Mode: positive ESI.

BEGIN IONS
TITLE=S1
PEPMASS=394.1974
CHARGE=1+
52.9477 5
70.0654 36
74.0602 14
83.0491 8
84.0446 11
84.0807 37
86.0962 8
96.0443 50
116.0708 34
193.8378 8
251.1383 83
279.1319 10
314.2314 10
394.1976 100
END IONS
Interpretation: Ion C19H28N3O6+, likely [M+H]+ of C19H27N3O6; structure open. A better scan would help confirm this. Confidence 0.87. tR 2.3 min.
Candidates for C19H27N3O6 [M+H]+, with the chance of each: Ile-Phe-Asp, CCC(C)C(N)C(=O)NC(Cc1ccccc1)C(=O)NC(CC(=O)O)C(=O)O, p=41% | Leu-Phe-Asp, CC(C)CC(N)C(=O)NC(Cc1ccccc1)C(=O)NC(CC(=O)O)C(=O)O, p=7% | something else, p=52%
Peak formulas, by exact mass: 70.0654: C4H8N+ | 74.0602: C3H8NO+ | 83.0491: C5H7O+ | 84.0446: C4H6NO+ | 84.0807: C5H10N+ | 86.0962: C5H12N+ | 96.0443: C5H6NO+ | 116.0708: C5H10NO2+ | 251.1383: C13H19N2O3+ | 394.1976: precursor

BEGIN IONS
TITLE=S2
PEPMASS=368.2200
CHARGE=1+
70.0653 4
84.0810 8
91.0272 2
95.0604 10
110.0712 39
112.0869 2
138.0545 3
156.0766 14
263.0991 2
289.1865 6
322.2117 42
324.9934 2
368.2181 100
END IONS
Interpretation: Small ions: 156.0766 C6H10N3O2+, 112.0869 C5H10N3+, 110.0712 C5H8N3+, 95.0604 C5H7N2+, 84.0810 C5H10N+, 70.0653 C4H8N+. tR 2.4 min.

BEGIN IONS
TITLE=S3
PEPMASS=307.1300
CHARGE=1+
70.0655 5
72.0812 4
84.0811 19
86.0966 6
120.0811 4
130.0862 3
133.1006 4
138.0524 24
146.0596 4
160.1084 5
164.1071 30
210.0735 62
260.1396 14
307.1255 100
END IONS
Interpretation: Small ions: 164.1071 C10H14NO+, 133.1006 C10H13+, 130.0862 C6H12NO2+, 120.0811 C8H10N+, 86.0966 C5H12N+, 84.0811 C5H10N+, 72.0812 C4H10N+, 70.0655 C4H8N+. tR 2.4 min.

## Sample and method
Organism or sample type: Mus musculus
Mass spectrometer: Q Exactive
Sample: latitude and longitude as deposited: 42.06 N, 87.67 W; material: stool; sleep: ad libitum; strain: C57BL/6N; extract: methanol-water (1:1); method: C18 reverse phase, positive mode, Q Exactive; time: post stress; treatment: BBS (control)
Dataset: ONR Primary - Stool
